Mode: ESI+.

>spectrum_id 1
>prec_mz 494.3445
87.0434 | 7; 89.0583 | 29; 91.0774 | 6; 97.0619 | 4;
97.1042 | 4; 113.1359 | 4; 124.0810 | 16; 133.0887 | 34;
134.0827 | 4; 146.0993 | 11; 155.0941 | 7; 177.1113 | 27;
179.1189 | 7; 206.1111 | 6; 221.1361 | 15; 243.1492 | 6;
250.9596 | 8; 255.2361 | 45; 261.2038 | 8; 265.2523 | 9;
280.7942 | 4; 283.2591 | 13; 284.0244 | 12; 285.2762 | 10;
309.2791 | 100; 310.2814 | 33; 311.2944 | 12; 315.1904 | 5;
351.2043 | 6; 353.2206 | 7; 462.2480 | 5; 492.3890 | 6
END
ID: Best ion formula, uncertain: C28H48NO6+. A better scan would help confirm this. Retention time: 446 s.

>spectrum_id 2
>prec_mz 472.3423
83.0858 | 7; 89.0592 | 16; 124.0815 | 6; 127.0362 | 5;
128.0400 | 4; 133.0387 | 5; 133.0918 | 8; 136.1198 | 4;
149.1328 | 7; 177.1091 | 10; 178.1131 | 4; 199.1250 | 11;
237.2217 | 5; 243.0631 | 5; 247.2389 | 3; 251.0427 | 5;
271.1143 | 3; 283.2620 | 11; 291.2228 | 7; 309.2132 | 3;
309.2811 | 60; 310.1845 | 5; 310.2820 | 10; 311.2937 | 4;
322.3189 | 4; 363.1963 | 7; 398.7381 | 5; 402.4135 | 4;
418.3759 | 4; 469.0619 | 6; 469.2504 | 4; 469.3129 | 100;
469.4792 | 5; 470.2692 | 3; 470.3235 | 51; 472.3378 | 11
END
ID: Main product ions: 283.2620 C18H35O2+, 149.1328 C11H17+, 83.0858 C6H11+. Best ion formula, uncertain: C29H46NO4+. Retention time: 448 s.

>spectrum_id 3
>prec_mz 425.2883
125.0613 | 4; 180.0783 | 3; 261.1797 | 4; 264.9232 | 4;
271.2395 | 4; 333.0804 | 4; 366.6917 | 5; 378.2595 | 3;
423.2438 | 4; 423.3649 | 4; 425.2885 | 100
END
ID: Best ion formula, uncertain: C22H42NaO6+. A better scan would help confirm this. Retention time: 450 s.

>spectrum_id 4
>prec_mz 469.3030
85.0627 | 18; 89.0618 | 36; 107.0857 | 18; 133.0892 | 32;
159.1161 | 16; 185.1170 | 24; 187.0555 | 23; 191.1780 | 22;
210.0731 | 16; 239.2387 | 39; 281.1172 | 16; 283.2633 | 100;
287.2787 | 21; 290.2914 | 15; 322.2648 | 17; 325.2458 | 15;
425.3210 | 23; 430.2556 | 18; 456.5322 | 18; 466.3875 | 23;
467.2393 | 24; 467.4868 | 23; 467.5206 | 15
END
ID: By mass alone: 159.1161 C12H15+, 107.0857 C8H11+. Retention time: 451 s.

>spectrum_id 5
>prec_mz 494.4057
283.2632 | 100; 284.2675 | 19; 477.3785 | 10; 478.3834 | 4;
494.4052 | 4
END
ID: Ion formula C26H56NO7+; adduct and structure open. Some main peaks are unassigned, so the spectrum may be mixed. Retention time: 454 s.

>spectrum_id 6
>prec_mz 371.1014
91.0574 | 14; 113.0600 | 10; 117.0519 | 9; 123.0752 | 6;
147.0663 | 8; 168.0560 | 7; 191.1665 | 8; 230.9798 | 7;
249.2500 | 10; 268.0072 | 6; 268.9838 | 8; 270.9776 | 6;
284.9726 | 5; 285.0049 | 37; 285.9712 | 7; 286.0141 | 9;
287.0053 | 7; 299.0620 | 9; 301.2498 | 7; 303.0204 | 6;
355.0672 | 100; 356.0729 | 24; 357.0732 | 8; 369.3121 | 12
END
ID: Likely siloxane background ion. Retention time: 457 s.

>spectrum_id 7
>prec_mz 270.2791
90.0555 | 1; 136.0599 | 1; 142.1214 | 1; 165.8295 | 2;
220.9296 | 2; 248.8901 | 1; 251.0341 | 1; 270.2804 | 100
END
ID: Best ion formula, uncertain: C17H36NO+. Retention time: 457 s.

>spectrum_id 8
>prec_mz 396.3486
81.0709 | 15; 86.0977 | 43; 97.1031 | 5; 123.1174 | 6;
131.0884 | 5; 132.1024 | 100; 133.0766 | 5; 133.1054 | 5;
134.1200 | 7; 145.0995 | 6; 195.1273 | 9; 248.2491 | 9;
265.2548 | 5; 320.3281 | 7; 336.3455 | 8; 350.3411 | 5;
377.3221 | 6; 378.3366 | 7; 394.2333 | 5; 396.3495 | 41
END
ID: Main product ions: 378.3366 C24H44NO2+, 350.3411 C23H44NO+, 132.1024 C6H14NO2+, 123.1174 C9H15+. Probably FA 18:1 amide of leucine, C24H45NO3, as [M+H]+. Retention time: 457 s.

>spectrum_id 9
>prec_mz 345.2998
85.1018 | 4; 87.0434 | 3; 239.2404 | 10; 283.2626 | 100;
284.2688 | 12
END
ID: Peaks explained: 283.2626 C18H35O2+, 85.1018 C6H13+. Likely 2-(2-hydroxyethoxy)ethyl hexadecanoate, CCCCCCCCCCCCCCCC(=O)OCCOCCO or a close isomer (C20H40O4, [M+H]+). Class: Fatty Acyls. Retention time: 458 s.
Candidates for C20H40O4 [M+H]+, with the chance of each: 2-(2-hydroxyethoxy)ethyl hexadecanoate, CCCCCCCCCCCCCCCC(=O)OCCOCCO 0.79; none of these 0.21

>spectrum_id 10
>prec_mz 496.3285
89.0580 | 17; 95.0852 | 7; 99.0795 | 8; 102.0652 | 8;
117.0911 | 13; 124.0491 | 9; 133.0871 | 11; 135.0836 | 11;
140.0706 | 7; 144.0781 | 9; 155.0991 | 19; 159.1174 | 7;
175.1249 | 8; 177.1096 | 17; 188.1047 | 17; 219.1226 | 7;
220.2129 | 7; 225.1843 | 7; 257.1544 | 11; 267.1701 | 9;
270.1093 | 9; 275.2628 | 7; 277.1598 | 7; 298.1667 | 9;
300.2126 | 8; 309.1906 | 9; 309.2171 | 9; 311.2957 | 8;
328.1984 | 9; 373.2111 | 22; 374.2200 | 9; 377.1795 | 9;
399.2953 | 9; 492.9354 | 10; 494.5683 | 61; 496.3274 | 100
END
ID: Best ion formula, uncertain: C27H46NO7+. The call may need more than this one scan. Retention time: 459 s.

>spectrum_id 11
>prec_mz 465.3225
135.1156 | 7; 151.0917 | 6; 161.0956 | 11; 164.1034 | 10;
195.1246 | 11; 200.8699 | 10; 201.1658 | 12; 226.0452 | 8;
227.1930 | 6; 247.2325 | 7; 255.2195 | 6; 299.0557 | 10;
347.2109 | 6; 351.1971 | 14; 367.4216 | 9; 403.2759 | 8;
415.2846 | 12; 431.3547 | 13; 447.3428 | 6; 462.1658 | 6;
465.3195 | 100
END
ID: Best ion formula, uncertain: C27H45O6+. A better scan would help confirm this. Retention time: 459 s.

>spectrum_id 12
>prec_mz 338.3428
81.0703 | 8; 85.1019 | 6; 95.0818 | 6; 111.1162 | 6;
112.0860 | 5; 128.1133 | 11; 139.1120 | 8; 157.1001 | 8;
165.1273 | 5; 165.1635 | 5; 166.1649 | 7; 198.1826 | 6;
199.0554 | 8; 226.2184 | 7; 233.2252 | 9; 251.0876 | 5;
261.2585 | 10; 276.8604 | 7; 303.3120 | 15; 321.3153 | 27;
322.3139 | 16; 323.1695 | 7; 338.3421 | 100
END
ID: Losses from the precursor: NH3 to 321.3153. Main product ions: 321.3153 C22H41O+, 261.2585 C19H33+. Best ion formula, uncertain: C22H44NO+. Retention time: 460 s.

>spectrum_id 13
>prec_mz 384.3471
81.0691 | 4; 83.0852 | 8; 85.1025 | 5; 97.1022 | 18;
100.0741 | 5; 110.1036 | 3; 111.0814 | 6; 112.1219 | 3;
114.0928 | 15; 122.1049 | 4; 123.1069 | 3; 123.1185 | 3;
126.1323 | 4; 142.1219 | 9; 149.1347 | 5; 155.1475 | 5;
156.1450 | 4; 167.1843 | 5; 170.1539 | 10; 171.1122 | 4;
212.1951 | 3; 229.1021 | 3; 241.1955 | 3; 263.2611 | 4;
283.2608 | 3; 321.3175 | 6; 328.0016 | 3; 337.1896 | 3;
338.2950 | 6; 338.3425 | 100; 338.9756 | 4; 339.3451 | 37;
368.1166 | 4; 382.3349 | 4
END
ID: Losses from the precursor: CH2O2 to 338.3425. Ion formula C23H46NO3+; adduct and structure open. A better scan would help confirm this. Retention time: 461 s.

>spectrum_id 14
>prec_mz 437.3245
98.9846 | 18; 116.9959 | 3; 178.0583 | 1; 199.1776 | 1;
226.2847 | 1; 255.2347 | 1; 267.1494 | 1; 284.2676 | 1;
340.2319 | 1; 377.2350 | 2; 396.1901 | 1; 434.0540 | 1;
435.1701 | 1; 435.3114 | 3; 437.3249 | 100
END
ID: Best ion formula, uncertain: C24H46NaO5+. Another ion of the same compound would help confirm this. Retention time: 462 s.

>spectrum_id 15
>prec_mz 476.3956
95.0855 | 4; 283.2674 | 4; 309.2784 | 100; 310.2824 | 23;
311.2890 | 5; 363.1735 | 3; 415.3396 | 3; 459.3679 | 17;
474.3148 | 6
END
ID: Losses from the precursor: NH3 to 459.3679. Fragments: 459.3679 C26H51O6+, 95.0855 C7H11+. Ion formula C26H54NO6+; adduct and structure open. Some main peaks are unassigned, so the spectrum may be mixed. Retention time: 462 s.

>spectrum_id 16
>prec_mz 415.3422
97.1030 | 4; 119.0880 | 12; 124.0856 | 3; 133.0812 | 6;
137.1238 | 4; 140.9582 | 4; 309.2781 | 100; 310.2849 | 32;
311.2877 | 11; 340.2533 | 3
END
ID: [M+H]+ of C24H46O5; a weak lead is 2-[2-(2-hydroxyethoxy)ethoxy]ethyl (Z)-octadec-9-enoate, CCCCCCCCC=CCCCCCCCC(=O)OCCOCCOCCO or something close to it. Class: Fatty Acyls. A better scan would help confirm this. Retention time: 464 s.
Candidates for C24H46O5 [M+H]+, with the chance of each: 2-[2-(2-hydroxyethoxy)ethoxy]ethyl (Z)-octadec-9-enoate, CCCCCCCCC=CCCCCCCCC(=O)OCCOCCOCCO 0.55; none of these 0.45

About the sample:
Sample origin: Homo sapiens
Mass spectrometer: maXis
Study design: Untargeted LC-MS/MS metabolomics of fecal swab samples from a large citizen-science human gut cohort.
Clinical group: unhealthy (not otherwise specified)
Extract: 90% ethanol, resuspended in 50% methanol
Material: feces
Study: AmericanGut3K dataset
Keywords: Fecal
